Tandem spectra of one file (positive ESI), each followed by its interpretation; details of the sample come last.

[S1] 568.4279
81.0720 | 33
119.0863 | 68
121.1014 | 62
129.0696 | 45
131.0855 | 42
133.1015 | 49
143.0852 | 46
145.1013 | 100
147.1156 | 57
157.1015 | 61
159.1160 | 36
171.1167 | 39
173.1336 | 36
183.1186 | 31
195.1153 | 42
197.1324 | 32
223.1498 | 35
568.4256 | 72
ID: By mass alone: 173.1336 C13H17+, 171.1167 C13H15+, 157.1015 C12H13+, 145.1013 C11H13+, 143.0852 C11H11+, 133.1015 C10H13+, 131.0855 C10H11+, 129.0696 C10H9+, 121.1014 C9H13+, 119.0863 C9H11+. It comes off at 462 s.

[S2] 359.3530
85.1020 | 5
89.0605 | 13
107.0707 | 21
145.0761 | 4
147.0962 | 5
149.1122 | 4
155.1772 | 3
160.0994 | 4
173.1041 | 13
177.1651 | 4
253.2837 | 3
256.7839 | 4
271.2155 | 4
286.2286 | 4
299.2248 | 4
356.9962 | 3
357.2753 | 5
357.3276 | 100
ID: Ion formula C22H47O3+; adduct and structure open. A better scan would help confirm this. Much of the strong signal is not assigned to this ion. It comes off at 467 s.

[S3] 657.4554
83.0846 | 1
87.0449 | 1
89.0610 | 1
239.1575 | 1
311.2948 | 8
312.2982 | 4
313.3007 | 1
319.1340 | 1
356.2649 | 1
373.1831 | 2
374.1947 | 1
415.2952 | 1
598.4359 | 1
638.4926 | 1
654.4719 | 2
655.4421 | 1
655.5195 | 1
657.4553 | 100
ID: Tentatively CCCCCCCCCCCCCCCCCC(=O)OCCOCCOCCOCCOCCOCCOCCOC(C)=O or a related isomer (C34H66O10, [M+Na]+). It comes off at 445 s.
Fragment ions: m/z 87.0449 C4H7O2+; m/z 311.2948 C20H39O2+; m/z 373.1831 C16H30NaO8+; m/z 657.4553 C34H66NaO10+ (precursor)
Ranked candidates for C34H66O10 [M+Na]+: CCCCCCCCCCCCCCCCCC(=O)OCCOCCOCCOCCOCCOCCOCCOC(C)=O 0.53; other 0.47

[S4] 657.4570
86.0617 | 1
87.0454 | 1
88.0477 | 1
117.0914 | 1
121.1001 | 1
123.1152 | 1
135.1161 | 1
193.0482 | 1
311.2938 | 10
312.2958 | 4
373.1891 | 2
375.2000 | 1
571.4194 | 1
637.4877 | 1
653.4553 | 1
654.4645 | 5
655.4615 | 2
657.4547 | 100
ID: Ion C34H66NaO10+, likely [M+Na]+ of C34H66O10; structure open. It comes off at 446 s.

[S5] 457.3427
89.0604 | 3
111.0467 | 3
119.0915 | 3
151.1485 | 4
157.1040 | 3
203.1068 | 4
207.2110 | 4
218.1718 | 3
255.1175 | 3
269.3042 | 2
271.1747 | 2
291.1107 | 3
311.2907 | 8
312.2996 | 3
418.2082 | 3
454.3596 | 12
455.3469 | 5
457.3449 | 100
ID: By mass alone: 151.1485 C11H19+, 89.0604 C4H9O2+. It comes off at 471 s.

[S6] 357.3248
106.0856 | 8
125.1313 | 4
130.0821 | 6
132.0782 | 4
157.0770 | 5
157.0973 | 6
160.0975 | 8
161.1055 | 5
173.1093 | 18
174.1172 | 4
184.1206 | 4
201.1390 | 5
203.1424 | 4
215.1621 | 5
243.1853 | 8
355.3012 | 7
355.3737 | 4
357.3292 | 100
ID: By mass alone: 106.0856 C4H12NO2+. It comes off at 478 s.

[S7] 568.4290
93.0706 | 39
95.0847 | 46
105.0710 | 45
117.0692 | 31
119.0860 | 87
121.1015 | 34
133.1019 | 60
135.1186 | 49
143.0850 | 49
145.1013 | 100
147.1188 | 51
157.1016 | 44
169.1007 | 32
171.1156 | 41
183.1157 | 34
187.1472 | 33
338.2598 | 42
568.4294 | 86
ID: By mass alone: 157.1016 C12H13+, 145.1013 C11H13+, 143.0850 C11H11+, 133.1019 C10H13+, 121.1015 C9H13+, 119.0860 C9H11+, 105.0710 C8H9+, 93.0706 C7H9+. It comes off at 463 s.

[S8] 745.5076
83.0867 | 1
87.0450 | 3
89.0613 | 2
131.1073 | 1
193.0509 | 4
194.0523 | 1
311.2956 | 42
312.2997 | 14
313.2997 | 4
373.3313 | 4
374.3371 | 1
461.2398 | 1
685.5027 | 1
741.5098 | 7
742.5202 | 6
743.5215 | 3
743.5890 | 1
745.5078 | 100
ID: Likely CCCCCCCCCCCCCCCCCC(=O)OCCOCCOCCOCCOCCOCCOCCOCCOCCOC(C)=O or a close isomer (C38H74O12, [M+Na]+). It comes off at 439 s.
Fragment ions: m/z 87.0450 C4H7O2+; m/z 193.0509 C10H9O4+; m/z 311.2956 C20H39O2+; m/z 373.3313 C22H45O4+; m/z 745.5078 C38H74NaO12+ (precursor)
Ranked candidates for C38H74O12 [M+Na]+: CCCCCCCCCCCCCCCCCC(=O)OCCOCCOCCOCCOCCOCCOCCOCCOCCOC(C)=O 0.73; other 0.27

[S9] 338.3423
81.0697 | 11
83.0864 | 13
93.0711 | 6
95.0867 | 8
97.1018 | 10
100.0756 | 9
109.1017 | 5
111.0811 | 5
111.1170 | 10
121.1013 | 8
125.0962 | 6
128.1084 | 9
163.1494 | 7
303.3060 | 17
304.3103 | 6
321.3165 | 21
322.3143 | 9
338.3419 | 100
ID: Ion C22H44NO+, likely [M+H]+ of C22H43NO; structure open. It comes off at 455 s.
Fragment ions: m/z 81.0697 C6H9+; m/z 83.0864 C6H11+; m/z 93.0711 C7H9+; m/z 95.0867 C7H11+; m/z 97.1018 C7H13+; m/z 100.0756 C5H10NO+; m/z 109.1017 C8H13+; m/z 111.0811 C7H11O+; m/z 111.1170 C8H15+; m/z 121.1013 C9H13+; m/z 125.0962 C8H13O+; m/z 163.1494 C12H19+; m/z 303.3060 C22H39+ (H2O + NH3 lost); m/z 321.3165 C22H41O+ (NH3 lost); m/z 338.3419 C22H44NO+ (precursor)

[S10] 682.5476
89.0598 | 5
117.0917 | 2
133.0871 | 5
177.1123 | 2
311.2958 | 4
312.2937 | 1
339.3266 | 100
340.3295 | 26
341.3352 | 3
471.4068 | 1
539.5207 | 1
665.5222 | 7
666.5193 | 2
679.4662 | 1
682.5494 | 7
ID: Ion C36H76NO10+, likely [M+NH4]+ of C36H72O10; structure open. It comes off at 456 s.
Fragment ions: m/z 311.2958 C20H39O2+; m/z 339.3266 C22H43O2+; m/z 665.5222 C36H73O10+ (NH3 lost); m/z 682.5494 C36H76NO10+ (precursor)
Ranked candidates for C36H72O10 [M+NH4]+: CCCCCCCCCCCCCCCCCCCC(=O)OCCOCCOCCOCCOCCOCCOCCOCCO (in silico) 0.18; CCCCCCCCC=CCCCCCCCCOCCOCCOCCOCCOCCOCCOCCOCCOCCO 0.05; other 0.77

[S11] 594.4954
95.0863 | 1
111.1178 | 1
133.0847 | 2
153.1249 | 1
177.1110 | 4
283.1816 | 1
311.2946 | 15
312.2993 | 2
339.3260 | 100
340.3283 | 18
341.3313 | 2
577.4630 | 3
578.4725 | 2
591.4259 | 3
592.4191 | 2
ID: Ion C32H68NO8+, likely [M+NH4]+ of C32H64O8; structure open. Much of the strong signal is not assigned to this ion. It comes off at 462 s.

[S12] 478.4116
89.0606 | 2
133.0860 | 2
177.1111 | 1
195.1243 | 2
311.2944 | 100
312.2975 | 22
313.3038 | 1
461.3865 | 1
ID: Ion formula C26H56NO6+; adduct and structure open. Much of the strong signal is not assigned to this ion. It comes off at 430 s.

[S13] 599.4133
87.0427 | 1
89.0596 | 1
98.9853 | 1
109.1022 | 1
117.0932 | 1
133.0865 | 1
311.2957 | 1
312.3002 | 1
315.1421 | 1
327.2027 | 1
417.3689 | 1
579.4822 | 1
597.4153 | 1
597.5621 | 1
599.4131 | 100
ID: Ion formula probably C33H59O9+. A better scan would help confirm this. It comes off at 446 s.

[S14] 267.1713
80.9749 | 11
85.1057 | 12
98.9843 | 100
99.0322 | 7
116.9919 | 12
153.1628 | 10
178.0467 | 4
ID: Ion C12H28O4P+, likely [M+H]+ of C12H27O4P; structure open. A better scan would help confirm this. It comes off at 475 s.
Fragment ions: m/z 98.9843 H4O4P+
Ranked candidates for C12H27O4P [M+H]+: Triisobutyl phosphate, CC(C)COP(=O)(OCC(C)C)OCC(C)C 0.15; Tributyl phosphate, CCCCOP(=O)(OCCCC)OCCCC 0.06; other 0.79

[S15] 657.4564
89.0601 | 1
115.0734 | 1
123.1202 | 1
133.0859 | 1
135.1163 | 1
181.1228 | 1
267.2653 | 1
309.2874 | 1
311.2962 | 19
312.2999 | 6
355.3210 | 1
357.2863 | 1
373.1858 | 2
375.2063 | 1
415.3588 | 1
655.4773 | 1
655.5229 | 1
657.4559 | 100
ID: Tentatively CCCCCCCCCCCCCCCCCC(=O)OCCOCCOCCOCCOCCOCCOCCOC(C)=O or a related isomer (C34H66O10, [M+Na]+). Class: Fatty Acyls. It comes off at 444 s.
Fragment ions: m/z 311.2962 C20H39O2+; m/z 373.1858 C16H30NaO8+; m/z 657.4559 C34H66NaO10+ (precursor)
Ranked candidates for C34H66O10 [M+Na]+: CCCCCCCCCCCCCCCCCC(=O)OCCOCCOCCOCCOCCOCCOCCOC(C)=O 0.53; other 0.47

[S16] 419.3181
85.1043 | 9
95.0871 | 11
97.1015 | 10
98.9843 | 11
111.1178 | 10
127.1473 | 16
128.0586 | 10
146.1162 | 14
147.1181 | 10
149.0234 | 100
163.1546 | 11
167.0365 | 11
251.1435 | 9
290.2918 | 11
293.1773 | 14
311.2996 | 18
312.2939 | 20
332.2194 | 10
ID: Ion formula C26H43O4+; adduct and structure open. A better scan would help confirm this. It comes off at 476 s.

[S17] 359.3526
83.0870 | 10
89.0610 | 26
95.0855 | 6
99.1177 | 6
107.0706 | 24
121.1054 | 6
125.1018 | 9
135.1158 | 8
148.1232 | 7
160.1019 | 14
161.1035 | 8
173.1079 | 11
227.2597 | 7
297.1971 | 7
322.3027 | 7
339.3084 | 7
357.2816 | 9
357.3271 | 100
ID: Ion formula C22H47O3+; adduct and structure open. A better scan would help confirm this. Much of the strong signal is not assigned to this ion. It comes off at 468 s.

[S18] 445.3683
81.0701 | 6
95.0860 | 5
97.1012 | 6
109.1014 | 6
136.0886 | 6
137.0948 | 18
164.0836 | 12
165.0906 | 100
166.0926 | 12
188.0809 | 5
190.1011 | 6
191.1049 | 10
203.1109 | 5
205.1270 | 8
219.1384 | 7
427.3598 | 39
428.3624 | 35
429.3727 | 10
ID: Ion C29H49O3+, likely [M+H]+ of C29H48O3; structure open. It comes off at 431 s.
Fragment ions: m/z 81.0701 C6H9+; m/z 95.0860 C7H11+; m/z 97.1012 C7H13+; m/z 109.1014 C8H13+; m/z 164.0836 C10H12O2+•; m/z 165.0906 C10H13O2+; m/z 219.1384 C14H19O2+; m/z 427.3598 C29H47O2+ (H2O lost)
Ranked candidates for C29H48O3 [M+H]+: Cc1c(C)c2c(c(C)c1O)CC(=O)C(C)(CCCC(C)CCCC(C)CCCC(C)C)O2 0.04; Cc1c(C)c2c(c(C)c1O)CCC(C)(CCCC(C)CCCC(C)CCCC(C)C=O)O2 (in silico) 0.03; Cc1c(C)c2c(c(C)c1O)CCC(C)(CCCC(C)CCCC(C)CCCC1(C)CO1)O2 (in silico) 0.03; other 0.90

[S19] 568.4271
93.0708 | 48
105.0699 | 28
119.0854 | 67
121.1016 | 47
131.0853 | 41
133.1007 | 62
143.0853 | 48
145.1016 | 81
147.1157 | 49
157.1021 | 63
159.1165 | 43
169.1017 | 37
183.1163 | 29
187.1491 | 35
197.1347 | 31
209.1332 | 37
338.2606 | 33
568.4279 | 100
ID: By mass alone: 169.1017 C13H13+, 159.1165 C12H15+, 157.1021 C12H13+, 145.1016 C11H13+, 143.0853 C11H11+, 133.1007 C10H13+, 131.0853 C10H11+, 121.1016 C9H13+, 119.0854 C9H11+, 105.0699 C8H9+, 93.0708 C7H9+. It comes off at 461 s.

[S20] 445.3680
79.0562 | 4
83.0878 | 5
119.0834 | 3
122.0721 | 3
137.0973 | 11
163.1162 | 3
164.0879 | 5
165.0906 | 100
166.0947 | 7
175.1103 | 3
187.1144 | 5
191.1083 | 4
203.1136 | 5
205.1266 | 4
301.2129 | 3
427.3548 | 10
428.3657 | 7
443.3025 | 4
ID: Ion formula C29H49O3+; adduct and structure open. Class: Prenol lipids. A better scan would help confirm this. It comes off at 439 s.
Fragment ions: m/z 137.0973 C9H13O+; m/z 165.0906 C10H13O2+
Ranked candidates for C29H48O3 [M+H]+: Cc1c(C)c2c(c(C)c1O)CC(=O)C(C)(CCCC(C)CCCC(C)CCCC(C)C)O2 0.08; Cc1c(C)c2c(c(C)c1O)CCC(C)(CCCC(C)CCCC(C)CCCC1(C)CO1)O2 (in silico) 0.06; Cc1c(C)c2c(c(C)c1O)CCC(C)(CCCC(C)CCCC(C)CCC1OC1(C)C)O2 (in silico) 0.03; other 0.83

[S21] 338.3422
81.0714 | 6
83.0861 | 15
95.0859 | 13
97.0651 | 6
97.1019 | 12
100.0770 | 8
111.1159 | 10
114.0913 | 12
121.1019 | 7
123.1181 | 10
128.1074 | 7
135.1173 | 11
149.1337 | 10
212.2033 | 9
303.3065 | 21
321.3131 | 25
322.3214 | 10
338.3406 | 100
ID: Ion formula C22H44NO+; adduct and structure open. It comes off at 456 s.
Fragment ions: m/z 83.0861 C6H11+; m/z 95.0859 C7H11+; m/z 97.0651 C6H9O+; m/z 97.1019 C7H13+; m/z 114.0913 C6H12NO+; m/z 121.1019 C9H13+; m/z 123.1181 C9H15+; m/z 128.1074 C7H14NO+; m/z 135.1173 C10H15+; m/z 149.1337 C11H17+; m/z 303.3065 C22H39+ (H2O + NH3 lost); m/z 338.3406 C22H44NO+ (precursor)

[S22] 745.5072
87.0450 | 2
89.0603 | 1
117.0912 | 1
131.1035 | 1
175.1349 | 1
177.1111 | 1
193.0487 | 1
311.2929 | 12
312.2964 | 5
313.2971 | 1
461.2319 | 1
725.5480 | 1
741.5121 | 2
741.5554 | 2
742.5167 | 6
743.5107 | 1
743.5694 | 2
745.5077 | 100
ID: Likely CCCCCCCCCCCCCCCCCC(=O)OCCOCCOCCOCCOCCOCCOCCOCCOCCOC(C)=O or a close isomer (C38H74O12, [M+Na]+). It comes off at 437 s.

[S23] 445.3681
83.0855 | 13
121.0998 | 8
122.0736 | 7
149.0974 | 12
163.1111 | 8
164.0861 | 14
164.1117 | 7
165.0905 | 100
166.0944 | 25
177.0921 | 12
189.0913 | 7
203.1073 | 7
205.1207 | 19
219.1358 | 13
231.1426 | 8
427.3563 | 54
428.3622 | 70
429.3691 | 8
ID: Ion formula probably C29H49O3+. A better scan would help confirm this. It comes off at 433 s.
Fragment ions: m/z 83.0855 C6H11+; m/z 163.1111 C11H15O+; m/z 165.0905 C10H13O2+; m/z 177.0921 C11H13O2+; m/z 189.0913 C12H13O2+; m/z 203.1073 C13H15O2+; m/z 427.3563 C29H47O2+ (H2O lost)

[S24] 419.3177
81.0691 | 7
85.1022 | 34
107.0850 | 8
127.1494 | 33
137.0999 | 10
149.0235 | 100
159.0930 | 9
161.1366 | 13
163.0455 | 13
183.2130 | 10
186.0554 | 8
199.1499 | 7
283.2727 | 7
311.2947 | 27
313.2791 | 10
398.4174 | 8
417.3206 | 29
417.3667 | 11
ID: Ion formula probably C26H43O4+. It comes off at 477 s.
Fragment ions: m/z 81.0691 C6H9+; m/z 85.1022 C6H13+; m/z 107.0850 C8H11+; m/z 127.1494 C9H19+; m/z 149.0235 C8H5O3+; m/z 311.2947 C20H39O2+
Ranked candidates for C26H42O4 [M+H]+: Diisononyl phthalate, CC(C)CCCCCCOC(=O)c1ccccc1C(=O)OCCCCCCC(C)C 0.10; other 0.90

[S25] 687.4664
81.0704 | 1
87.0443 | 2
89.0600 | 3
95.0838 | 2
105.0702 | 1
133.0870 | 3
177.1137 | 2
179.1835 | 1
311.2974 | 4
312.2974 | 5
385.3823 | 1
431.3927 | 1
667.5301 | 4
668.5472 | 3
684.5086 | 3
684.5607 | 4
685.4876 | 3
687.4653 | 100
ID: By mass alone: 133.0870 C6H13O3+, 105.0702 C8H9+, 89.0600 C4H9O2+, 87.0443 C4H7O2+, 81.0704 C6H9+. It comes off at 437 s.

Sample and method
Source: Homo sapiens
MS platform: maXis
Study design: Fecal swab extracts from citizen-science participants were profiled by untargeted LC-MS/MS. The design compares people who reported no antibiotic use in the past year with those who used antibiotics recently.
Method: RP C18 LC-MS/MS positive, maXis qTOF
Extract: 90% ethanol
Material: feces (swab extract)
Title: AMG 500 antibiotics 09222016
